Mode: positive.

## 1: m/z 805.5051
805.5076:999[C43H74NaO12+ precursor] 677.4214:332 313.2715:188[C19H37O3+] 497.3080:186 678.4238:182 498.3106:181 759.4650:180[C41H68NaO11+ (C2H6O lost)] 569.3231:119 717.4615:112[C41H65O10+ (C2H9NaO2 lost)] 314.2773:109 803.4902:108 315.1046:100[C12H20NaO8+] 760.4767:95[C41H69NaO11+•] 373.1064:94
ID: Ion C43H74NaO12+, likely [M+Na]+ of C43H74O12; structure open. tR 576 s.

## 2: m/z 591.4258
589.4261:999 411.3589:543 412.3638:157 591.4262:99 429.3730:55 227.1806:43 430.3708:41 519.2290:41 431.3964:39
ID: Best ion formula, uncertain: C35H59O7+. A better scan would help confirm this. Some main peaks are unassigned, so the spectrum may be mixed. tR 473 s.

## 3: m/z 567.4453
371.2274:999[C16H35O9+] 177.1102:385 372.2310:308 133.0854:154[C6H13O3+] 283.1773:140 134.0895:117 327.1983:111 221.1383:69[C10H21O5+] 373.2346:55 309.1878:45
ID: Best ion formula, uncertain: C30H63O9+. This ion alone may not settle the call. tR 461 s.

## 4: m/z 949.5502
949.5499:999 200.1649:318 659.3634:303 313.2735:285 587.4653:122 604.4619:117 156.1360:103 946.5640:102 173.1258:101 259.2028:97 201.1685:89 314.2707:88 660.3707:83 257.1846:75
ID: Unknown. tR 521 s.

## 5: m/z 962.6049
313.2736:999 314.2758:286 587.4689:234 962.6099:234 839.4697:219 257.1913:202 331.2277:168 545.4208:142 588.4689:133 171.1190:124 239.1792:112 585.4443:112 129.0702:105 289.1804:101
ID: Small ions: 129.0702 C10H9+. tR 512 s.

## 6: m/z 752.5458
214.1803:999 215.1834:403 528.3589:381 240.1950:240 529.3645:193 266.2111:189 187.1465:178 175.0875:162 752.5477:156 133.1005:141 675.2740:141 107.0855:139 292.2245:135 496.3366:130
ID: Small ions: 133.1005 C10H13+, 107.0855 C8H11+. tR 455 s.

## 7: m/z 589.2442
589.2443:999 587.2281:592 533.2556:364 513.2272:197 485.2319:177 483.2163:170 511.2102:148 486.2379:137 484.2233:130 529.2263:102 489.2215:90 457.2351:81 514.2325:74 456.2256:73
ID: Ion C35H33N4O5+, likely [M+H]+ of C35H32N4O5; structure open. tR 527 s.

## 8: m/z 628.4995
628.5002:999[C32H70NO10+ precursor] 415.2528:643[C18H39O10+] 133.0865:379[C6H13O3+] 416.2564:296 177.1130:150[C8H17O4+] 313.2733:116[C19H37O3+] 109.0995:110 221.1465:110 548.2429:105 417.2566:99 147.1140:82 465.3603:82 371.1644:73 612.4681:71[C31H66NO10+ (CH4 lost)]
ID: [M+NH4]+ of C32H66O10; probably CCCCCCCCCCCCCCOCCOCCOCCOCCOCCOCCOCCOCCOCCO or a near isomer. tR 455 s.
Possible structures for C32H66O10 [M+NH4]+ (probability): CCCCCCCCCCCCCCOCCOCCOCCOCCOCCOCCOCCOCCOCCO (0.70); other (0.30)

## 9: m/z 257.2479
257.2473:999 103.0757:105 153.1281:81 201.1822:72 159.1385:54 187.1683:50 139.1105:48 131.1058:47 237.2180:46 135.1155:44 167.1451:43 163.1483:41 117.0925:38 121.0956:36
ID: The ion is C16H33O2+. A better scan would help confirm this. tR 520 s.

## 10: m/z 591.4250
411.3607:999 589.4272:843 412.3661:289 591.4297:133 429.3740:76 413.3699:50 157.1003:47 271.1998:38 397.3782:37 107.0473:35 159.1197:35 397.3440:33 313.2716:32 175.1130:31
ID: Best ion formula, uncertain: C35H59O7+. tR 467 s.

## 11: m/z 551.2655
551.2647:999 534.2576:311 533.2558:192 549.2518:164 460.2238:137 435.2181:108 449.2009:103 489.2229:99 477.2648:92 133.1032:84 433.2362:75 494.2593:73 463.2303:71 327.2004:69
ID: Losses from the precursor: H2O to 533.2558, C2H2O3 to 477.2648. tR 483 s.

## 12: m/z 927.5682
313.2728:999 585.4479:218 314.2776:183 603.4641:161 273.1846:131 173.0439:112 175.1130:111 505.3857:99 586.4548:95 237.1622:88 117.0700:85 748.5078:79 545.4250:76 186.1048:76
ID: Losses from the precursor: C12H20O10 to 603.4641. Small ions: 117.0700 C9H9+. tR 516 s.

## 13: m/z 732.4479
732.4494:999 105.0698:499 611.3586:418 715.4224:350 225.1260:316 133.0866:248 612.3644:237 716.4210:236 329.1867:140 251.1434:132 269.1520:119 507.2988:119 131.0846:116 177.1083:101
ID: Losses from the precursor: NH3 to 715.4224. Small ions: 133.0866 C6H13O3+, 105.0698 C8H9+. Commonly read as 133.0866 (polyethylene glycol unit), though other structures fit. Tentative formulas, best first: C35H67NNaO13+, score 0.09. tR 435 s.

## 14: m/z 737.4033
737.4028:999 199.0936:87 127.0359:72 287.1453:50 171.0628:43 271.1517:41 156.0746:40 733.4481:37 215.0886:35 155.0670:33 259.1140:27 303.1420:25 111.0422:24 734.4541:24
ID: No annotation. tR 435 s.

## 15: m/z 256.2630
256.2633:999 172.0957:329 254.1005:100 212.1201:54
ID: Best ion formula, uncertain: C16H34NO+. tR 546 s.

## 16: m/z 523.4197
327.2021:999[C14H31O8+] 133.0860:296 177.1120:270 328.2038:172 283.1760:84[C12H27O7+] 239.1471:78 178.1136:76 221.1390:56 329.1998:42 105.0687:41 188.0498:37 265.1634:30 134.0863:28 240.1521:20
ID: Ion C28H59O8+, likely [M+H]+ of C28H58O8; structure open. Class: Organooxygen compounds. tR 461 s.

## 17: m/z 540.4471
327.2010:999[C14H31O8+] 540.4470:339[C28H62NO8+ precursor] 328.2046:139 177.1117:94 133.0855:92 523.4145:59 221.1375:55 283.1766:29 265.1650:28 329.2057:24 524.4196:22 239.1463:20
ID: Ion C28H62NO8+, likely [M+NH4]+ of C28H58O8; structure open. tR 461 s.
Possible structures for C28H58O8 [M+NH4]+ (probability): CCCCCCCCCCCCCCOCCOCCOCCOCCOCCOCCOCCO (0.10); CCCCCCCCCCCCC(C)OCCOCCOCCOCCOCCOCCOCCO (in silico) (0.04); other (0.86)

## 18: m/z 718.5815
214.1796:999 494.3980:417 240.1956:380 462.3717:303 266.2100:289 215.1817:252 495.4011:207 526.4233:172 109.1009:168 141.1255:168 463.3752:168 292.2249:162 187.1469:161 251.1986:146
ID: Small ions: 109.1009 C8H13+. tR 452 s.

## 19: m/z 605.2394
547.2336:999[C33H31N4O4+ (C2H2O2 lost)] 475.2129:499 548.2369:447 502.2346:297 476.2162:230 531.2408:229[C33H31N4O3+ (C2H2O3 lost)] 605.2382:216[C35H33N4O6+ precursor] 591.2606:173 549.2444:167 503.2436:164[C32H31N4O2+] 501.2274:154 550.2575:141 559.2364:118[C34H31N4O4+ (CH2O2 lost)] 545.2192:109[C33H29N4O4+ (C2H4O2 lost)]
ID: Ion C35H33N4O6+, likely [M+H]+ of C35H32N4O6; structure open. Class: Tetrapyrroles and derivatives. A better scan would help confirm this. tR 486 s.

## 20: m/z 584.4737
371.2278:999[C16H35O9+] 584.4733:692[C30H66NO9+ precursor] 133.0857:193[C6H13O3+] 372.2295:164 177.1113:130[C8H17O4+] 221.1396:46[C10H21O5+] 373.2331:33 265.1621:32 134.0889:26 283.1775:26 327.2015:25 567.4457:25 353.2134:25
ID: Ion C30H66NO9+, likely [M+NH4]+ of C30H62O9; structure open. tR 458 s.
Possible structures for C30H62O9 [M+NH4]+ (probability): CCCCCCCCCCCCCCOCCOCCOCCOCCOCCOCCOCCOCCO (0.43); CCCCCCCCCCCCC(C)OCCOCCOCCOCCOCCOCCOCCOCCO (in silico) (0.05); other (0.52)

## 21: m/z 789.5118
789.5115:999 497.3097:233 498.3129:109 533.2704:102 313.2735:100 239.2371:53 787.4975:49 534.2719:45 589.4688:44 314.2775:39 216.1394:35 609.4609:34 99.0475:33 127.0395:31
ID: Small ions: 127.0395 C6H7O3+. tR 577 s.

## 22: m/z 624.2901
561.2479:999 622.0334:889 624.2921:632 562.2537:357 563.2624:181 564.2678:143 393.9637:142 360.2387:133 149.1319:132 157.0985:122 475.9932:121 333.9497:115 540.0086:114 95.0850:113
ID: Losses from the precursor: C2H4O2 to 564.2678. Small ions: 149.1319 C11H17+, 95.0850 C7H11+. tR 435 s.

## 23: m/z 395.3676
395.3672:999[C29H47+ precursor] 159.1166:221[C12H15+] 145.1010:216[C11H13+] 147.1154:143 133.1006:142[C10H13+] 105.0695:119[C8H9+] 199.1484:102[C15H19+] 173.1323:76[C13H17+] 131.0859:76[C10H11+] 117.0696:74[C9H9+] 157.1003:71[C12H13+] 109.1015:66[C8H13+] 213.1633:58[C16H21+] 275.2715:49[C20H35+]
ID: Best ion formula, uncertain: C29H47+. Class: Steroids and steroid derivatives. tR 443 s.
Possible structures (probability): Ikshusterol, CCC(CCC(C)C1CCC2C3C(O)C=C4CC(O)CCC4(C)C3CCC12C)C(C)C as [M+H-2H2O]+ (0.19); Stigmast-4-ene-3,6-diol, CCC(CCC(C)C1CCC2C3CC(O)C4=CC(O)CCC4(C)C3CCC12C)C(C)C as [M+H-2H2O]+ (0.04); CCC(CCC(C)C1CCC2C3C=CC4=CC=CCC4(C)C3CCC12C)C(C)C as [M+H]+ (0.04); other (0.73)

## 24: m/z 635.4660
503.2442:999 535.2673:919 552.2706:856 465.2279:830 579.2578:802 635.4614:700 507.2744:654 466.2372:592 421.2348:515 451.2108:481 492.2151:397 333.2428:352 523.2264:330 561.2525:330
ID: Unknown. tR 550 s.

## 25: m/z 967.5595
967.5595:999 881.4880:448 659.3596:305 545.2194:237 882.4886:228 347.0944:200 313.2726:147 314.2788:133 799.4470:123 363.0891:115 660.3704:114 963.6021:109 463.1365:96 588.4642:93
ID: Not annotated. tR 519 s.

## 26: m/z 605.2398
547.2336:999[C33H31N4O4+ (C2H2O2 lost)] 605.2388:788[C35H33N4O6+ precursor] 475.2132:460 548.2413:418[C33H32N4O4+•] 502.2345:331 549.2488:328[C33H33N4O4+ (C2O2 lost)] 531.2411:325[C33H31N4O3+ (C2H2O3 lost)] 503.2426:303[C32H31N4O2+] 550.2583:274 559.2350:257[C34H31N4O4+ (CH2O2 lost)] 500.2232:255[C34H30NO3+] 501.2280:215 591.2598:212 485.2316:190
ID: Ion C35H33N4O6+, likely [M+H]+ of C35H32N4O6; structure open. Class: Tetrapyrroles and derivatives. A better scan would help confirm this. tR 488 s.

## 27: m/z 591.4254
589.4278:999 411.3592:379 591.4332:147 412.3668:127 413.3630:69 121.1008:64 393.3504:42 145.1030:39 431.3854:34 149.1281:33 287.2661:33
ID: Best ion formula, uncertain: C35H59O7+. tR 471 s.

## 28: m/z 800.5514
313.2736:999[C19H37O3+] 587.4657:254[C37H63O5+] 314.2791:244 759.4618:170 159.1179:160 257.1884:155[C18H25O+] 545.4194:153[C34H57O5+] 331.2258:147[C21H31O3+] 497.3062:136 173.1350:127 585.4476:126 239.1789:123[C18H23+] 546.4241:115[C34H58O5+•] 255.1741:106[C18H23O+]
ID: Ion C43H78NO12+, likely [M+NH4]+ of C43H74O12; structure open. This ion alone may not settle the call. tR 578 s.

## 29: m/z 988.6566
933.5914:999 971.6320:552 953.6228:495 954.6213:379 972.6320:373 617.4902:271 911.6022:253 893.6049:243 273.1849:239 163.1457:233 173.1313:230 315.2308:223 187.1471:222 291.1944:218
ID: Losses from the precursor: NH3 to 971.6320, H2O + NH3 to 953.6228. tR 457 s.

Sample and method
Organism or sample type: Cyanobacteria
Acquired on: maXis
Title: Cyanobacteria Plate 32 33 34
